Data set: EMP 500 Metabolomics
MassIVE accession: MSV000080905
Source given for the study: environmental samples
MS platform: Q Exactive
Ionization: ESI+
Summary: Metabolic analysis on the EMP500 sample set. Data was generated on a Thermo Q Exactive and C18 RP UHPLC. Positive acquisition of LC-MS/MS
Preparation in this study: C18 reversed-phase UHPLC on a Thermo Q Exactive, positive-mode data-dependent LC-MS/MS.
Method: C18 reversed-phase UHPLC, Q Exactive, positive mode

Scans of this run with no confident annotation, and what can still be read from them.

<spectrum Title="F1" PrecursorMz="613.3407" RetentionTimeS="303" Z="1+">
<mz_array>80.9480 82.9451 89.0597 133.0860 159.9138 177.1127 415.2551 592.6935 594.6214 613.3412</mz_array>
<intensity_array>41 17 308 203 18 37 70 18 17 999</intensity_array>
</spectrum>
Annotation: Assigned ions: 415.2551 C18H39O10+, 177.1127 C8H17O4+, 89.0597 C4H9O2+. [M+Na]+ of C26H54O14; a weak lead is HO-PEG13-OH, OCCOCCOCCOCCOCCOCCOCCOCCOCCOCCOCCOCCOCCO or something close to it. Likely class: Organooxygen compounds. Confidence 0.63.
Possible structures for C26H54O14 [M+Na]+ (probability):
  HO-PEG13-OH, OCCOCCOCCOCCOCCOCCOCCOCCOCCOCCOCCOCCOCCO, p=0.49
  not listed, p=0.51

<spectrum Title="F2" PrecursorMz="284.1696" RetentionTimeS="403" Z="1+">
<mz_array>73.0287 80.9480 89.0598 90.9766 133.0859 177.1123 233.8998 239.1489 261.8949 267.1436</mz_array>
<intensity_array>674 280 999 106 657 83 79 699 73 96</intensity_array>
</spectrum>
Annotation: Fragments: 267.1436 C11H23O7+, 239.1489 C10H23O6+, 89.0598 C4H9O2+, 73.0287 C3H5O2+. Likely formula C11H22O7 ([M+NH4]+, ion C11H26NO7+). Likely class: Carboxylic acids and derivatives. Confidence 0.90.
Possible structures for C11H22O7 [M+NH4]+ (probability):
  O=COCCOCCOCCOCCOCCO (in silico), p=0.18
  not listed, p=0.82

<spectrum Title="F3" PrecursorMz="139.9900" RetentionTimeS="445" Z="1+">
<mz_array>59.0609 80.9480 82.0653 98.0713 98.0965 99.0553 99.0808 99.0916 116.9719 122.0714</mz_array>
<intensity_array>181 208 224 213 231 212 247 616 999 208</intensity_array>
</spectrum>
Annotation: Probably not a sample metabolite as such: nickel adduct ion, NiC4H6N2+. Confidence 0.60.

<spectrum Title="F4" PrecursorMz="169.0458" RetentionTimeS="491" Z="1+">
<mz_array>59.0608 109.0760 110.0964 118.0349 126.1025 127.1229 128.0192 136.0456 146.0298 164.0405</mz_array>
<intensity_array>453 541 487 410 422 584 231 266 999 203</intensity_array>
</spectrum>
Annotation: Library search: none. No formula scored well.

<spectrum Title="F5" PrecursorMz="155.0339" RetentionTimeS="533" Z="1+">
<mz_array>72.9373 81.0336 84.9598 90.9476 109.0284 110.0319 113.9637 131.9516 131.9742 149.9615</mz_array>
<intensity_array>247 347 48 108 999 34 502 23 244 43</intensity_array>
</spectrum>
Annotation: Main product ions: 109.0284 C6H5O2+, 81.0336 C5H5O+. Likely formula C7H6O4 ([M+H]+, ion C7H7O4+). Confidence 0.80.

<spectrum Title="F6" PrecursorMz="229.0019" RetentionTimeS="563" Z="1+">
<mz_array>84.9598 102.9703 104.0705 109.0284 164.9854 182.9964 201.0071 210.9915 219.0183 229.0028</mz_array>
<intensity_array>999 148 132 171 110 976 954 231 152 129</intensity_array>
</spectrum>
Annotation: Probably not a sample metabolite as such: calcium adduct ion, CaC7H9O6+. Confidence 0.66.
